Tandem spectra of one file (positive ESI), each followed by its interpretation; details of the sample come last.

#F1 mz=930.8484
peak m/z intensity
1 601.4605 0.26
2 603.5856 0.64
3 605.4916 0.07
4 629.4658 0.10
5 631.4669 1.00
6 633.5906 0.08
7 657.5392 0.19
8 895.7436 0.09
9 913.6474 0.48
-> Ion formula probably C59H112NO6+. Much of the strong signal is not assigned to this ion. Retention time: 25.7 min.

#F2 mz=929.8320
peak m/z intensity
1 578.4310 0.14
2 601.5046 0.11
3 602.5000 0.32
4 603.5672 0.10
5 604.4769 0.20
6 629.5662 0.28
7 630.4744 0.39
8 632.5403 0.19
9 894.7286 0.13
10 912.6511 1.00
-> Ion formula probably C59H110NO6+. What was isolated is the M+1 isotope of that ion. Retention time: 24.3 min.

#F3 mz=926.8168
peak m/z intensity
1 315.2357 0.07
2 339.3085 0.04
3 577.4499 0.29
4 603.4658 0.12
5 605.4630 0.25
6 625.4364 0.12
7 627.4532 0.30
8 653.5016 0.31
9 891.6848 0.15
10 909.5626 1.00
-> Ion formula probably C59H108NO6+. Much of the strong signal is not assigned to this ion. Retention time: 24.0 min.

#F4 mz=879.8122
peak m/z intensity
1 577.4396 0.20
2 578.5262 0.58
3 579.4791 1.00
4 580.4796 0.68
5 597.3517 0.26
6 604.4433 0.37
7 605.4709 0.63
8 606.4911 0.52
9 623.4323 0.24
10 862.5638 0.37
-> Ion formula probably C54H107N2O6+. This ion alone may not settle the call. Much of the strong signal is not assigned to this ion. Retention time: 24.0 min.

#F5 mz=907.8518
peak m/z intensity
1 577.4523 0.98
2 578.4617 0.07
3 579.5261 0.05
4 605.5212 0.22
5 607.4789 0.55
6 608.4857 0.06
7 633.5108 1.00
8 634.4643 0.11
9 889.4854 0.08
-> Ion formula probably C57H112NO6+. What was isolated is the M+1 isotope of that ion. Retention time: 26.2 min.

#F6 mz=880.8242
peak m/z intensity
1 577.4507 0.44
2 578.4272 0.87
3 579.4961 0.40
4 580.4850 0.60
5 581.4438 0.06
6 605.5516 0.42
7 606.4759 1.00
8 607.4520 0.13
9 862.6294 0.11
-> Ion formula probably C55H108NO6+. What was isolated is the M+2 isotope of that ion. Retention time: 25.7 min.

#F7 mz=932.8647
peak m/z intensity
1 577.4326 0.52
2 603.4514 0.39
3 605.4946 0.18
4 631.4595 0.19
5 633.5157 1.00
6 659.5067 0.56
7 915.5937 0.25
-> Ion formula probably C59H114NO6+. A better scan would help confirm this. Much of the strong signal is not assigned to this ion. Retention time: 26.2 min.

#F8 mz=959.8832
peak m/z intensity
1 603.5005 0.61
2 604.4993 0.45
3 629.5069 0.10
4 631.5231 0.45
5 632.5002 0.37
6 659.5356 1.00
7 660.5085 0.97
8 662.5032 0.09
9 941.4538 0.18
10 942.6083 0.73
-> Ion formula probably C61H116NO6+. What was isolated is the M+1 isotope of that ion. Retention time: 26.0 min.

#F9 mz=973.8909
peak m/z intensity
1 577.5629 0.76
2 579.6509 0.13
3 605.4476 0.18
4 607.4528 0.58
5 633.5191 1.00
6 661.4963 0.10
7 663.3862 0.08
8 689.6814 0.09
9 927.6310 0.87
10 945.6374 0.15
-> Ion formula probably C61H117N2O6+. This ion alone may not settle the call. Estimated probability 0.72. Retention time: 25.9 min.
Assigned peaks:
  689.6814 C46H89O3+
  633.5191 C38H69N2O5+
  579.6509 C39H83N2+
  577.5629 C37H73N2O2+

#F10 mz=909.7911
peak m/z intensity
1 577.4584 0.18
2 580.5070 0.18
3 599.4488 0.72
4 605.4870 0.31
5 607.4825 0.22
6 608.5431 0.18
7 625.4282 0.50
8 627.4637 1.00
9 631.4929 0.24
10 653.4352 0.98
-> Ion formula probably C59H105O6+. Retention time: 25.4 min.

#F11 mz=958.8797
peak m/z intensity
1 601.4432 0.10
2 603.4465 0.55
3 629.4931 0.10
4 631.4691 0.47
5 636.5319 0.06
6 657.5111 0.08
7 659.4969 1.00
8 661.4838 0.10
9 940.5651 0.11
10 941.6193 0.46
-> Ion formula probably C61H116NO6+. Much of the strong signal is not assigned to this ion. Retention time: 25.8 min.

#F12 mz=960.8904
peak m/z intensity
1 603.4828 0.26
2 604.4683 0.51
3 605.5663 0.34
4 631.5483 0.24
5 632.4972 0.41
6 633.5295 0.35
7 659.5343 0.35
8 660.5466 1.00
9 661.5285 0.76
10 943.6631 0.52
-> Ion formula probably C61H116NO6+. What was isolated is the M+2 isotope of that ion. Retention time: 26.1 min.

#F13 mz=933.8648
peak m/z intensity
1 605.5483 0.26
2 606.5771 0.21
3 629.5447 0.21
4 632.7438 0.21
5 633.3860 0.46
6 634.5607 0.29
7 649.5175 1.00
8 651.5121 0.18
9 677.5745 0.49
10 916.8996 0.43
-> Ion formula probably C58H113N2O6+. This ion alone may not settle the call. Much of the strong signal is not assigned to this ion. Retention time: 25.1 min.

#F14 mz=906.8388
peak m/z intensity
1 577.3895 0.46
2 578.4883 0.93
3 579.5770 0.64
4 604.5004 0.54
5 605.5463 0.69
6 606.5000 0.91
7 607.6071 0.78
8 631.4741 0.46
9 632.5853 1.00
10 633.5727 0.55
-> Ion formula probably C57H112NO6+. A better scan would help confirm this. Estimated probability 0.69. Retention time: 24.8 min.
Assigned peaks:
  632.5853 C37H78NO6+
  607.6071 C40H79O3+
  605.5463 C39H73O4+

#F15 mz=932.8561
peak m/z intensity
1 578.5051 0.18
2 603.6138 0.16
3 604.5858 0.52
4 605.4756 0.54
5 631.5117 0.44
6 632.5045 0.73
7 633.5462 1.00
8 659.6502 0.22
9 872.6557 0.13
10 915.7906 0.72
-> Ion formula probably C59H114NO6+. A better scan would help confirm this. Much of the strong signal is not assigned to this ion. Retention time: 24.9 min.

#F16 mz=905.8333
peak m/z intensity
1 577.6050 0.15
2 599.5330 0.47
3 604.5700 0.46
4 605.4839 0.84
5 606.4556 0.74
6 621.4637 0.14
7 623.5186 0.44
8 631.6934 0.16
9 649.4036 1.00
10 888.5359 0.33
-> Ion formula probably C56H109N2O6+. This ion alone may not settle the call. Much of the strong signal is not assigned to this ion. Retention time: 24.1 min.

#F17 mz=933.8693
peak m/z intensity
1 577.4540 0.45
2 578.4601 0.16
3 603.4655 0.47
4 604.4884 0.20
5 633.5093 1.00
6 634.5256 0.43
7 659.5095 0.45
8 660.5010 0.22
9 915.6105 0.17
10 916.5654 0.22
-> Ion formula probably C59H114NO6+. What was isolated is the M+1 isotope of that ion. Retention time: 26.4 min.

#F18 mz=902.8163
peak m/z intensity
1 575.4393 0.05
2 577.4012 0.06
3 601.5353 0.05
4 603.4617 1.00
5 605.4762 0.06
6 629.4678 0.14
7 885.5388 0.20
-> Ion formula probably C57H108NO6+. A better scan would help confirm this. Much of the strong signal is not assigned to this ion. Retention time: 24.3 min.

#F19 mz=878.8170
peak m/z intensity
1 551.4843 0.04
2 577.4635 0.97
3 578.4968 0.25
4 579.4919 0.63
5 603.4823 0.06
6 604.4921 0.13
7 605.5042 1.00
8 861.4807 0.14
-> Ion formula probably C55H108NO6+. A better scan would help confirm this. Much of the strong signal is not assigned to this ion. Retention time: 25.2 min.

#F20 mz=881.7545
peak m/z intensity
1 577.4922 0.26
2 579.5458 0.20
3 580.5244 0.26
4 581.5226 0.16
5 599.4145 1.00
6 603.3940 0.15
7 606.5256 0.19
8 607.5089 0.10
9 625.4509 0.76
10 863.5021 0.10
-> Ion formula probably C55H102NaO6+. This ion alone may not settle the call. Much of the strong signal is not assigned to this ion. Retention time: 24.6 min.

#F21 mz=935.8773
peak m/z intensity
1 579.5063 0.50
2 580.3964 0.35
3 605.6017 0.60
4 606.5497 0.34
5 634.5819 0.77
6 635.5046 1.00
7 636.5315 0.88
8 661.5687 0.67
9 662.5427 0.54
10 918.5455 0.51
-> Ion formula probably C59H116NO6+. What was isolated is the M+1 isotope of that ion. Retention time: 26.2 min.

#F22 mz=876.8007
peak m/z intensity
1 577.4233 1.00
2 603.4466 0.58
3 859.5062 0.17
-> Ion formula probably C55H106NO6+. A better scan would help confirm this. Much of the strong signal is not assigned to this ion. Retention time: 24.4 min.

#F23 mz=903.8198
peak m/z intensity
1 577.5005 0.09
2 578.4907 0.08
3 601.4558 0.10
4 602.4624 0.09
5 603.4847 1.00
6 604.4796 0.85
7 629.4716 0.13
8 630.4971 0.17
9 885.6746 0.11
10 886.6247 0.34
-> Ion formula probably C57H108NO6+. What was isolated is the M+1 isotope of that ion. Retention time: 24.7 min.

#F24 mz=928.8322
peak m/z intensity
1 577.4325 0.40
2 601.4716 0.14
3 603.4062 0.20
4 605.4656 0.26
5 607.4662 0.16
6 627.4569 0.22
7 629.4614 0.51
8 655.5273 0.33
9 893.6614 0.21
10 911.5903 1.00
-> Ion formula probably C59H110NO6+. Much of the strong signal is not assigned to this ion. Retention time: 24.9 min.

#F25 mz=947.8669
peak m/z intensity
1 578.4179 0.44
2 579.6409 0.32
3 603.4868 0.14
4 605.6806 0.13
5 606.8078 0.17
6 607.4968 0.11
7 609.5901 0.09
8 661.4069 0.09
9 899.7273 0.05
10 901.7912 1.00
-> Ion formula probably C59H115N2O6+. This ion alone may not settle the call. Much of the strong signal is not assigned to this ion. Retention time: 25.4 min.

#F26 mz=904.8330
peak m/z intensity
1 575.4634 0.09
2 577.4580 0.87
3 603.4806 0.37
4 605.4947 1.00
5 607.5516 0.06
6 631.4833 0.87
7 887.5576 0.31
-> Ion formula probably C57H110NO6+. Much of the strong signal is not assigned to this ion. Retention time: 25.1 min.

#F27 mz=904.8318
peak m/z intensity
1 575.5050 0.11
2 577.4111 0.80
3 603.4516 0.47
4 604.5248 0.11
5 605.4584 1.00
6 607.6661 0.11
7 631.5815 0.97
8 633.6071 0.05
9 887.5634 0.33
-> Ion formula probably C57H110NO6+. Much of the strong signal is not assigned to this ion. Retention time: 26.2 min.

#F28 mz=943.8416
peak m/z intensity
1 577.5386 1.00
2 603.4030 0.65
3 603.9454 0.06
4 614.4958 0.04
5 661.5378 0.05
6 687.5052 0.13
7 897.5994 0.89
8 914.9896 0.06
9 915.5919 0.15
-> Ion formula probably C59H111N2O6+. This ion alone may not settle the call. Much of the strong signal is not assigned to this ion. Retention time: 24.2 min.

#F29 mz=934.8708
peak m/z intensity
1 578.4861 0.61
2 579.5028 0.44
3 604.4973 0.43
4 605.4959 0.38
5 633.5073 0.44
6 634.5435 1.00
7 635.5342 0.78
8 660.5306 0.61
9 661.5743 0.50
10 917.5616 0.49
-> Ion formula probably C59H114NO6+. What was isolated is the M+2 isotope of that ion. Retention time: 25.8 min.

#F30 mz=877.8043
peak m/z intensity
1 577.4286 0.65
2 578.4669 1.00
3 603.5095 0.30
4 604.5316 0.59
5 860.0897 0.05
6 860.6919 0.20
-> Ion formula probably C55H106NO6+. What was isolated is the M+1 isotope of that ion. Retention time: 25.7 min.

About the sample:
Organism or sample type: Mus musculus
Instrument: LTQ-FT Thermo Scientific
Material: hepatocyte lipid droplets
Genotype: wild type
Method: TG positive mode LC-MS, LTQ ion trap
Treatment: fed high-fat diet
Title: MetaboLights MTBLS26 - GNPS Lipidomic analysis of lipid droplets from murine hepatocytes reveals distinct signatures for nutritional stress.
